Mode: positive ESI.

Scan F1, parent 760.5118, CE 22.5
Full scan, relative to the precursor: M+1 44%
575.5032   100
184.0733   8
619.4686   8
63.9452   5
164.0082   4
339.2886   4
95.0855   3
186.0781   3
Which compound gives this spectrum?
Best ion formula, uncertain: C38H76NNaO10P+. This ion alone may not settle the call. Confidence 0.89. RT 7.2 min.
Peak formulas, by exact mass: 164.0082: C2H8NNaO4P+

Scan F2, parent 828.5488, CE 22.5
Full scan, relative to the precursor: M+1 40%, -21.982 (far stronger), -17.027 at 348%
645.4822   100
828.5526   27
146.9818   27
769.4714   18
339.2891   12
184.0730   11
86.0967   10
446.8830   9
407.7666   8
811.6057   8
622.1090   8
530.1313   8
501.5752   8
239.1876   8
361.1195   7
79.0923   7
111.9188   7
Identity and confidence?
Likely formula C46H80NO8P ([M+Na]+, ion C46H80NNaO8P+). Likely class: Glycerophospholipids. A better scan would help confirm this. Confidence 0.92. RT 7.3 min.
Peak formulas, by exact mass: 828.5526: C46H80NNaO8P+ precursor | 339.2891: C21H39O3+ | 146.9818: C2H5NaO4P+ | 86.0967: C5H12N+

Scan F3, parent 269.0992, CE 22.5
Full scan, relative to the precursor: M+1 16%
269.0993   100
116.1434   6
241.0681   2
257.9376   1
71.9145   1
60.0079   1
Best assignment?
Precursor loses C2H4 to 241.0681. RT 7.5 min.

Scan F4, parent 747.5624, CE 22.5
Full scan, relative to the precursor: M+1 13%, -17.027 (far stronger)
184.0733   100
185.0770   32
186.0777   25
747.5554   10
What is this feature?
Best ion formula, uncertain: C40H80N2O8P+. This ion alone may not settle the call. Confidence 0.89. RT 7.5 min.
Peak formulas, by exact mass: 184.0733: C5H15NO4P+

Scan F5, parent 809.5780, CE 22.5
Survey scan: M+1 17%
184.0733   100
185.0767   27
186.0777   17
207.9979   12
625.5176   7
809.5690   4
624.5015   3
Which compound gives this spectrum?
Best ion formula, uncertain: C45H82N2O8P+. This ion alone may not settle the call. Confidence 0.71. RT 7.5 min.
Peak formulas, by exact mass: 184.0733: C5H15NO4P+

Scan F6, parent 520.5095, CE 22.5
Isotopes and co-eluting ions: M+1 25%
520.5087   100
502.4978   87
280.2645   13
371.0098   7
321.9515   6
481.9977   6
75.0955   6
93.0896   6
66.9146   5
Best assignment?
Best ion formula, uncertain: C34H66NO2+. Confidence 0.72. RT 7.5 min.
Peak formulas, by exact mass: 520.5087: C34H66NO2+ precursor | 502.4978: C34H64NO+ (H2O lost) | 280.2645: C18H34NO+

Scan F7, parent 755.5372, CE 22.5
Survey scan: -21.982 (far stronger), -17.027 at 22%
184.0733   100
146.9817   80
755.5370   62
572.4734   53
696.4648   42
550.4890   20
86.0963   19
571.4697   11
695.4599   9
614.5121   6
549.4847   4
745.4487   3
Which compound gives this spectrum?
Best ion formula, uncertain: C41H76N2O8P+. This ion alone may not settle the call. Confidence 0.66. RT 7.7 min.
Peak formulas, by exact mass: 755.5370: C41H76N2O8P+ precursor | 614.5121: C39H68NO4+ | 184.0733: C5H15NO4P+ | 86.0963: C5H12N+

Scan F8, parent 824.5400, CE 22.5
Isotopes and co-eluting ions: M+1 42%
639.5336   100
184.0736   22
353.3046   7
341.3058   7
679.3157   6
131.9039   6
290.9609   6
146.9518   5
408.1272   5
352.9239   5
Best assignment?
Best ion formula, uncertain: C43H80NNaO10P+. This ion alone may not settle the call. Confidence 0.56. RT 7.7 min.
Peak formulas, by exact mass: 341.3058: C21H41O3+

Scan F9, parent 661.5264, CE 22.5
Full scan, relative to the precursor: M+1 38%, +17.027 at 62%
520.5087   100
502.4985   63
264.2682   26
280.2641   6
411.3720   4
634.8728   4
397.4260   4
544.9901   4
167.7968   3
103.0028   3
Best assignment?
Likely the lipid PE-Cer 34:1;O2 (C36H73N2O6P, [M+H]+). Confidence 0.72. RT 7.8 min.
Peak formulas, by exact mass: 520.5087: C34H66NO2+ | 502.4985: C34H64NO+ | 280.2641: C18H34NO+ | 264.2682: C18H34N+

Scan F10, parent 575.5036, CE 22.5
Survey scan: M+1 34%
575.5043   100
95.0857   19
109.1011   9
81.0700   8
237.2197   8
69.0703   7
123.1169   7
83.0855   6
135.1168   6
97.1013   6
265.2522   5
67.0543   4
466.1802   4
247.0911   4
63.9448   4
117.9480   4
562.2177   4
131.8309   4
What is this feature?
Ion formula C37H67O4+; adduct and structure open. Confidence 0.99. RT 8.1 min.
Peak formulas, by exact mass: 575.5043: C37H67O4+ precursor | 265.2522: C18H33O+ | 135.1168: C10H15+ | 123.1169: C9H15+ | 109.1011: C8H13+ | 97.1013: C7H13+ | 95.0857: C7H11+ | 83.0855: C6H11+ | 81.0700: C6H9+ | 69.0703: C5H9+ | 67.0543: C5H7+

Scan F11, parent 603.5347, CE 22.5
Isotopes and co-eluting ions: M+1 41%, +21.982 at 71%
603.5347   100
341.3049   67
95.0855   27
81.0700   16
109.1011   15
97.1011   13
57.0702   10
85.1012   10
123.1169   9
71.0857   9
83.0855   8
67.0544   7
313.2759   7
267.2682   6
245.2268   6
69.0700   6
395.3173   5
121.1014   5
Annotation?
Likely formula C39H72O5 ([M+H-H2O]+, ion C39H71O4+). Likely class: Glycerolipids. Confidence 0.89. RT 8.2 min.
Peak formulas, by exact mass: 603.5347: C39H71O4+ precursor | 395.3173: C24H43O4+ | 341.3049: C21H41O3+ | 267.2682: C18H35O+ | 245.2268: C18H29+ | 123.1169: C9H15+ | 121.1014: C9H13+ | 109.1011: C8H13+ | 97.1011: C7H13+ | 95.0855: C7H11+ | 85.1012: C6H13+ | 83.0855: C6H11+ | 81.0700: C6H9+ | 71.0857: C5H11+ | 69.0700: C5H9+ | 67.0544: C5H7+ | 57.0702: C4H9+

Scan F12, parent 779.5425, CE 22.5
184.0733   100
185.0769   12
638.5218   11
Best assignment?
Ion formula C44H77NO8P+; adduct and structure open. Likely class: Glycerophospholipids. What was isolated is the M+1 isotope of that ion. Confidence 0.97. The spectrum may be mixed. RT 8.4 min.

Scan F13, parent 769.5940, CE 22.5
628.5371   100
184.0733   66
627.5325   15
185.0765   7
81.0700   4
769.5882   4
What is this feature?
Likely the lipid LPC 36:4 (C44H82NO7P, [M+H]+). What was isolated is the M+1 isotope of that ion. Confidence 0.85. The spectrum may be mixed. RT 8.5 min.

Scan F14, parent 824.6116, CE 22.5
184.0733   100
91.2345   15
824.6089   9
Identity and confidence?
Likely formula C47H86NO8P ([M+H]+, ion C47H87NO8P+). Likely class: Glycerophospholipids. A better scan would help confirm this. Confidence 0.91. RT 8.7 min.
Peak formulas, by exact mass: 824.6089: C47H87NO8P+ precursor | 184.0733: C5H15NO4P+

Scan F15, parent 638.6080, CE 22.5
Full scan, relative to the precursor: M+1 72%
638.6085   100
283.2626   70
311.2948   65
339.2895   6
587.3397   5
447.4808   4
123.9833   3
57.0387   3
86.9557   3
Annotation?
Ranked ion formulas (unconfirmed): C40H80NO4+, score 0.86. Under C40H80NO4+: fragments: 339.2895 C21H39O3+, 311.2948 C20H39O2+, 283.2626 C18H35O2+. RT 8.8 min.

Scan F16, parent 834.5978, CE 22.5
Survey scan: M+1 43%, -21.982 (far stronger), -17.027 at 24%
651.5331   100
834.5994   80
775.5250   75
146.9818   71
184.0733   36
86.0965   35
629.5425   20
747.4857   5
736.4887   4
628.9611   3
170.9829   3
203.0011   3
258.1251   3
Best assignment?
Best ion formula, uncertain: C46H86NNaO8P+. Likely class: Glycerophospholipids. Confidence 0.59. RT 8.9 min.
Peak formulas, by exact mass: 834.5994: C46H86NNaO8P+ precursor | 775.5250: C43H77NaO8P+ (C3H9N lost) | 146.9818: C2H5NaO4P+ | 86.0965: C5H12N+

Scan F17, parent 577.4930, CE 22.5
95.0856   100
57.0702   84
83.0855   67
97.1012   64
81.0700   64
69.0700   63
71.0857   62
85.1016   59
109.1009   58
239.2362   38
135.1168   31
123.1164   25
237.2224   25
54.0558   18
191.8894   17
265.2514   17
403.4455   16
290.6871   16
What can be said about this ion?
Low-mass fragments fit 135.1168 C10H15+, 123.1164 C9H15+, 109.1009 C8H13+, 97.1012 C7H13+, 95.0856 C7H11+, 85.1016 C6H13+, 83.0855 C6H11+, 81.0700 C6H9+, 71.0857 C5H11+, 69.0700 C5H9+, 57.0702 C4H9+. Ranked ion formulas (unconfirmed): C35H65N2O4+, score 0.38. The spectrum may be mixed. RT 9.0 min.

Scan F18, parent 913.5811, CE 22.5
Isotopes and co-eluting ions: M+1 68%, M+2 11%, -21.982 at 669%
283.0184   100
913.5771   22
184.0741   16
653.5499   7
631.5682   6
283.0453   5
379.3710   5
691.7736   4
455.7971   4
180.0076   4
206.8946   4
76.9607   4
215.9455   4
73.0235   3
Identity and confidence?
Tentatively the lipid PI 38:2 (C47H87O13P, [M+Na]+). This ion alone may not settle the call. Confidence 0.69. RT 9.0 min.
Peak formulas, by exact mass: 913.5771: C47H87NaO13P+ precursor | 631.5682: C41H75O4+ | 283.0453: C12H11O8+ | 283.0184: C6H13NaO9P+

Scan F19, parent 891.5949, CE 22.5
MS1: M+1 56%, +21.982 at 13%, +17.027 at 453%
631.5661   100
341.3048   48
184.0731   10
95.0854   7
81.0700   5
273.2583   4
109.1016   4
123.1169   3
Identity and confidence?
Tentatively the lipid PI 38:2 (C47H87O13P, [M+H]+). Confidence 0.61. RT 9.0 min.
Peak formulas, by exact mass: 631.5661: C41H75O4+ | 341.3048: C21H41O3+ | 273.2583: C20H33+ | 95.0854: C7H11+ | 81.0700: C6H9+

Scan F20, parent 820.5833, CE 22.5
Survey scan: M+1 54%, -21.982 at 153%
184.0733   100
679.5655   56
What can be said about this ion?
Best ion formula, uncertain: C47H83NO8P+. Confidence 0.68. RT 9.1 min.
Peak formulas, by exact mass: 679.5655: C45H75O4+ | 184.0733: C5H15NO4P+

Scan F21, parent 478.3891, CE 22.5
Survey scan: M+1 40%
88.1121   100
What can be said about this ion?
Ion formula C29H52NO4+; adduct and structure open. Confidence 0.97. RT 9.1 min.
Peak formulas, by exact mass: 88.1121: C5H14N+

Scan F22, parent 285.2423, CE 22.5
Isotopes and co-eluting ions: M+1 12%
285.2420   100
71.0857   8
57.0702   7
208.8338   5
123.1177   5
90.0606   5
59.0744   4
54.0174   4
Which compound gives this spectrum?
Best ion formula, uncertain: C17H33O3+. Confidence 0.66. RT 9.6 min.
Peak formulas, by exact mass: 285.2420: C17H33O3+ precursor | 123.1177: C9H15+ | 71.0857: C5H11+ | 57.0702: C4H9+

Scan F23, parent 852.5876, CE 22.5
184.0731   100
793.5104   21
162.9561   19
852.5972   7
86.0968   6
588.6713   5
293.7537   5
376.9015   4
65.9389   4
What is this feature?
Precursor loses C3H9N to 793.5104. Low-mass fragments fit 86.0968 C5H12N+. RT 9.6 min.

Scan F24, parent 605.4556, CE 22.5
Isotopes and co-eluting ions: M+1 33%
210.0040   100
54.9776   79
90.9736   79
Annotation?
Ion formula C35H66KO5+; adduct and structure open. This ion alone may not settle the call. RT 9.7 min.

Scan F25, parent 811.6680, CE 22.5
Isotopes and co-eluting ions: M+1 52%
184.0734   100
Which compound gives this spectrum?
Likely the lipid SM 42:3;O2 (C47H91N2O6P, [M+H]+). Confidence 0.74. RT 9.7 min.
Peak formulas, by exact mass: 184.0734: C5H15NO4P+

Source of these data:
Organism: Homo sapiens
Instrument: Thermo Q Exactive Orbitrap
This injection: strain: HepG2; material: HepG2 cells; time: 24 h; treatment: untreated control; method: Reversed phase; Acquity CSH C18 (100 x 2.1mm, 1.7um)
Data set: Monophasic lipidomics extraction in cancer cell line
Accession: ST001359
